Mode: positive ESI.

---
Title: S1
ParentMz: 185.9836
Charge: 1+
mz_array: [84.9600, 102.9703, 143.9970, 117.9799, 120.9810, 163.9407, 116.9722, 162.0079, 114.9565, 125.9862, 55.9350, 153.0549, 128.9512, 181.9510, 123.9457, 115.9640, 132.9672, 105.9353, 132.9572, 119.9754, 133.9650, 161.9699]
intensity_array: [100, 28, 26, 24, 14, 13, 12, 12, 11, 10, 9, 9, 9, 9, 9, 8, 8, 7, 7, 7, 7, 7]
Reads as inorganic or metal-containing ion. (p = 0.80). Elutes at 507 s.

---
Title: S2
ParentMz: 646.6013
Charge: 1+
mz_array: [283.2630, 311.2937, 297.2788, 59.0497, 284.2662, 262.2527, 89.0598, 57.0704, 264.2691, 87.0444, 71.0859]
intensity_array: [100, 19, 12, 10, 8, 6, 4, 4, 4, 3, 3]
By mass alone: 59.0497 C3H7O+. Ranked ion formulas (unconfirmed): C38H80NO6+ (91% of fragment height). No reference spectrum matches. Elutes at 438 s.

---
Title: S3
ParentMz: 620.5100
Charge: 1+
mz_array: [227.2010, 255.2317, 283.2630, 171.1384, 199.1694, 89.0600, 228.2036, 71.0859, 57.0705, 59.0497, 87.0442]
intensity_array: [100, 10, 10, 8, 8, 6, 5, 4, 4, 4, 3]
Fragments: 283.2630 C18H35O2+, 255.2317 C16H31O2+, 227.2010 C14H27O2+. Tentatively CCCCCCCCCCCC(=O)OCCOCCOCCOCCOCCOC(=O)CCCCCCCCCCC or a related isomer (C34H66O8, [M+NH4]+). (p = 0.55). Elutes at 392 s.
Structure candidates for C34H66O8 [M+NH4]+, most likely first: CCCCCCCCCCCC(=O)OCCOCCOCCOCCOCCOC(=O)CCCCCCCCCCC: 0.55 | something else: 0.45

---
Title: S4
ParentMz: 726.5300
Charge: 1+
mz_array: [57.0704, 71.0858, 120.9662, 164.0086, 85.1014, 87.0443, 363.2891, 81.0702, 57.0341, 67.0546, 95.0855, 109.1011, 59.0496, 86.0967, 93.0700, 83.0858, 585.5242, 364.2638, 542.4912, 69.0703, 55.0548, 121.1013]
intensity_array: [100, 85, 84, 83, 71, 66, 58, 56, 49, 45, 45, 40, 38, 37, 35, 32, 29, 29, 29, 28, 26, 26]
By mass alone: 95.0855 C7H11+, 87.0443 C4H7O2+, 85.1014 C6H13+, 81.0702 C6H9+, 71.0858 C5H11+, 67.0546 C5H7+, 57.0704 C4H9+, 57.0341 C3H5O+. No confident formula. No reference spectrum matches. Elutes at 459 s.

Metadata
Organism or sample type: Homo sapiens
Instrument: Q Exactive
Study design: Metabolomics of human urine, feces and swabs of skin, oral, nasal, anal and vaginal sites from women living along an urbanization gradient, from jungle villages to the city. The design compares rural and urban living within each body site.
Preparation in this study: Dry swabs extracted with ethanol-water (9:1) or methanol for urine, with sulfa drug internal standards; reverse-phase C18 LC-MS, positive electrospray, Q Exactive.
Material: nasal cavity
Clinical group: healthy
Method: C18 positive ESI, Q Exactive
Extract: ethanol-water (9:1)
Title: Amerindians UrbanizationGradient
Keywords: feces, urine, skin, urban
